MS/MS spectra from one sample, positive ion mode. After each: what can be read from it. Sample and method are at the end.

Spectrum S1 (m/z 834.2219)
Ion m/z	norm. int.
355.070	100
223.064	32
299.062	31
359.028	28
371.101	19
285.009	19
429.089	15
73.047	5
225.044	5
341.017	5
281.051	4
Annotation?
Likely siloxane background ion.

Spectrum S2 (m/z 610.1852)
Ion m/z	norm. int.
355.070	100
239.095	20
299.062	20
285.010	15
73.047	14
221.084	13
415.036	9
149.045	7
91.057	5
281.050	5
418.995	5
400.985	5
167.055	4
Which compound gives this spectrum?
Likely siloxane background ion.

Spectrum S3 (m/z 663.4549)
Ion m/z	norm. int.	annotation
495.267	100	C30H40O4P+
551.327	80	C34H48O4P+
607.391	18	C38H56O4P+
389.293	10
185.017	8
What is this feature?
Likely Tris(2,4-di-tert-butylphenyl)phosphate, CC(C)(C)c1ccc(OP(=O)(Oc2ccc(C(C)(C)C)cc2C(C)(C)C)Oc2ccc(C(C)(C)C)cc2C(C)(C)C)c(C(C)(C)C)c1 (C42H63O4P, [M+H]+).
Candidates for C42H63O4P [M+H]+, with the chance of each: Tris(2,4-di-tert-butylphenyl)phosphate, CC(C)(C)c1ccc(OP(=O)(Oc2ccc(C(C)(C)C)cc2C(C)(C)C)Oc2ccc(C(C)(C)C)cc2C(C)(C)C)c(C(C)(C)C)c1 (0.79); tris(3,5-ditert-butylphenyl) phosphate, CC(C)(C)c1cc(OP(=O)(Oc2cc(C(C)(C)C)cc(C(C)(C)C)c2)Oc2cc(C(C)(C)C)cc(C(C)(C)C)c2)cc(C(C)(C)C)c1 (0.04); something else (0.17)

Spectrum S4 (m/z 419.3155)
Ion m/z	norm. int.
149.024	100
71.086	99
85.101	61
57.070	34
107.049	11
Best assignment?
Formula candidates: C26H43O4+ (score 0.76, explains 91%). The first would be C26H42O4 as [M+H]+. Under C26H43O4+: assigned ions: 149.024 C8H5O3+, 107.049 C7H7O+, 85.101 C6H13+, 71.086 C5H11+, 57.070 C4H9+. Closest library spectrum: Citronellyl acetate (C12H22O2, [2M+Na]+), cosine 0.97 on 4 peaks; too weak to name it.

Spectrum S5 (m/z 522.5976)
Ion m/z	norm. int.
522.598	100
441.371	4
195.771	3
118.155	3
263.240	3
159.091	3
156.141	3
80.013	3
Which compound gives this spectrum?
Ion formula probably C36H76N+.

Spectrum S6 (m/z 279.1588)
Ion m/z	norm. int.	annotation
149.023	100	C8H5O3+
57.070	5	C4H9+
Identity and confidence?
Tentatively MEHP, CCCCC(CC)COC(=O)c1ccccc1C(=O)O (C16H22O4, [M+H]+). Likely class: Benzene and substituted derivatives.
Candidates for C16H22O4 [M+H]+, with the chance of each: MEHP, CCCCC(CC)COC(=O)c1ccccc1C(=O)O (0.65); Octyl hydrogen phthalate, CCCCCCCCOC(=O)c1ccccc1C(=O)O (0.04); something else (0.31)

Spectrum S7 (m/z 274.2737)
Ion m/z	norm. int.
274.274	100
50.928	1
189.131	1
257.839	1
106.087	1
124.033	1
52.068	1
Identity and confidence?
Ion formula probably C16H36NO2+. A better scan would help confirm this.

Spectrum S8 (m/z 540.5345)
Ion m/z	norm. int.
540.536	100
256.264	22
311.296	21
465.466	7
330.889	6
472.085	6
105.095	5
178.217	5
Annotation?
Formula candidates: C34H70NO3+ (score 0.32, explains 56%). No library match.

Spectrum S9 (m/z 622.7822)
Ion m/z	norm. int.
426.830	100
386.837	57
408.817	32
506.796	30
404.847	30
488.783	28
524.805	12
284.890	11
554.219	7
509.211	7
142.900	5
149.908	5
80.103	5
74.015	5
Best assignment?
Likely inorganic or metal-containing ion.

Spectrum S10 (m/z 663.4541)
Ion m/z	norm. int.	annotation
495.266	100	C30H40O4P+
551.328	88	C34H48O4P+
607.393	43	C38H56O4P+
439.201	18
What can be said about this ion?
Likely Tris(2,4-di-tert-butylphenyl)phosphate, CC(C)(C)c1ccc(OP(=O)(Oc2ccc(C(C)(C)C)cc2C(C)(C)C)Oc2ccc(C(C)(C)C)cc2C(C)(C)C)c(C(C)(C)C)c1 (C42H63O4P, [M+H]+).
Candidates for C42H63O4P [M+H]+, with the chance of each: Tris(2,4-di-tert-butylphenyl)phosphate, CC(C)(C)c1ccc(OP(=O)(Oc2ccc(C(C)(C)C)cc2C(C)(C)C)Oc2ccc(C(C)(C)C)cc2C(C)(C)C)c(C(C)(C)C)c1 (0.80); tris(3,5-ditert-butylphenyl) phosphate, CC(C)(C)c1cc(OP(=O)(Oc2cc(C(C)(C)C)cc(C(C)(C)C)c2)Oc2cc(C(C)(C)C)cc(C(C)(C)C)c2)cc(C(C)(C)C)c1 (0.04); something else (0.16)

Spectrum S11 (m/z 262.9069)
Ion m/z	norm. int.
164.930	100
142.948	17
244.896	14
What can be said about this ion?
Likely inorganic or metal-containing ion.

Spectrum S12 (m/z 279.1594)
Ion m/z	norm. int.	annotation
149.023	100	C8H5O3+
What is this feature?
Ion C16H23O4+, likely [M+H]+ of C16H22O4; structure open.
Candidates for C16H22O4 [M+H]+, with the chance of each: Diisobutyl phthalate, CC(C)COC(=O)c1ccccc1C(=O)OCC(C)C (0.29); Octyl hydrogen phthalate, CCCCCCCCOC(=O)c1ccccc1C(=O)O (0.09); Dibutyl phthalate, CCCCOC(=O)c1ccccc1C(=O)OCCCC (0.09); something else (0.53)

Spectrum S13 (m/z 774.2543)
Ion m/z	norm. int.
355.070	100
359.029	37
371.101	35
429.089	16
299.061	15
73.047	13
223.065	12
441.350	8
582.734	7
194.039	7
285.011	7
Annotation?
Likely siloxane background ion.

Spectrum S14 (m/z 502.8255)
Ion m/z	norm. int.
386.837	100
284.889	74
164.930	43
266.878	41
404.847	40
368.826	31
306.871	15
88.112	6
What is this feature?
Likely inorganic or metal-containing ion.

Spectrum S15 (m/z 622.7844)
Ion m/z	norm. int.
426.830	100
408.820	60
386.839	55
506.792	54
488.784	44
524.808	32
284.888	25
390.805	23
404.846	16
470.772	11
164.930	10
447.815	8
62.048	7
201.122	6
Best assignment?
Likely inorganic or metal-containing ion.

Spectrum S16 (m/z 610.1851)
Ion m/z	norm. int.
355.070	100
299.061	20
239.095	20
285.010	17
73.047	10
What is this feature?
Likely siloxane background ion.

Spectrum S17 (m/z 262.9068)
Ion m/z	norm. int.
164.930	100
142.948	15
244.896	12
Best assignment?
Likely inorganic or metal-containing ion.

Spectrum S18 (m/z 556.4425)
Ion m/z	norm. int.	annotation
89.060	100	C4H9O2+
133.086	94	C6H13O3+
371.227	53
177.112	47	C8H17O4+
268.785	14
74.876	12
440.055	12
106.098	11
346.024	11
What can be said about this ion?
Likely Octaethylene glycol monododecyl ether, CCCCCCCCCCCCOCCOCCOCCOCCOCCOCCOCCOCCO or a close isomer (C28H58O9, [M+NH4]+).
Candidates for C28H58O9 [M+NH4]+, with the chance of each: Octaethylene glycol monododecyl ether, CCCCCCCCCCCCOCCOCCOCCOCCOCCOCCOCCOCCO (0.74); something else (0.26)

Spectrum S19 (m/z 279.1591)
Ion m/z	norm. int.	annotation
149.023	100	C8H5O3+
180.905	6
57.070	4	C4H9+
Best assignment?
Ion C16H23O4+, likely [M+H]+ of C16H22O4; structure open.
Candidates for C16H22O4 [M+H]+, with the chance of each: Dibutyl phthalate, CCCCOC(=O)c1ccccc1C(=O)OCCCC (0.38); Octyl hydrogen phthalate, CCCCCCCCOC(=O)c1ccccc1C(=O)O (0.09); Diisobutyl phthalate, CC(C)COC(=O)c1ccccc1C(=O)OCC(C)C (0.05); Butyl isobutyl phthalate, CCCCOC(=O)c1ccccc1C(=O)OCC(C)C (0.05); something else (0.43)

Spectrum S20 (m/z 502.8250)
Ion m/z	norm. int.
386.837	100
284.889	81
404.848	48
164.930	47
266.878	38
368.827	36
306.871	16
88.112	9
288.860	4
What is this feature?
Likely inorganic or metal-containing ion.

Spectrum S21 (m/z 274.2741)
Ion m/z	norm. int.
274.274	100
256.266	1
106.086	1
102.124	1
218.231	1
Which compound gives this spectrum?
Composition C16H36NO2+; not identified further.

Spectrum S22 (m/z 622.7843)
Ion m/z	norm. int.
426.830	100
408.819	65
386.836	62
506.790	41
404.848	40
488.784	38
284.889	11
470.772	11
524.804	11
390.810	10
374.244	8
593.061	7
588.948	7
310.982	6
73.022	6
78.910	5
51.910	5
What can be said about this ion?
Likely inorganic or metal-containing ion.

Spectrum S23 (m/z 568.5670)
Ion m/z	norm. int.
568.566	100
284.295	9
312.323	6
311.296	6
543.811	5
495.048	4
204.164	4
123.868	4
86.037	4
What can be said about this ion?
Ion C36H74NO3+, likely [M+H]+ of C36H73NO3; structure open.

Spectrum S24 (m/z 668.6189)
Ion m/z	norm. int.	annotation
311.295	100	C20H39O2+
283.264	94	C18H35O2+
668.621	66	C41H82NO5+ (precursor)
518.564	7
223.062	7
113.914	6
57.999	5
59.049	5	C3H7O+
What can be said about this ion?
Ion formula probably C41H82NO5+.

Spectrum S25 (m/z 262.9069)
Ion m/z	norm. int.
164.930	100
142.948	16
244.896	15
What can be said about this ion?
Likely inorganic or metal-containing ion.

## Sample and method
Organism: Homo sapiens
MS platform: Thermo Q Exactive Orbitrap
Study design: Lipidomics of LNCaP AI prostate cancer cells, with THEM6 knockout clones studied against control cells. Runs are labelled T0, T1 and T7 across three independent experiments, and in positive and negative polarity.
Method: positive polarity, reversed-phase C18
Extract: butanol-methanol (1:1)
Material: LNCaP AI cells
Run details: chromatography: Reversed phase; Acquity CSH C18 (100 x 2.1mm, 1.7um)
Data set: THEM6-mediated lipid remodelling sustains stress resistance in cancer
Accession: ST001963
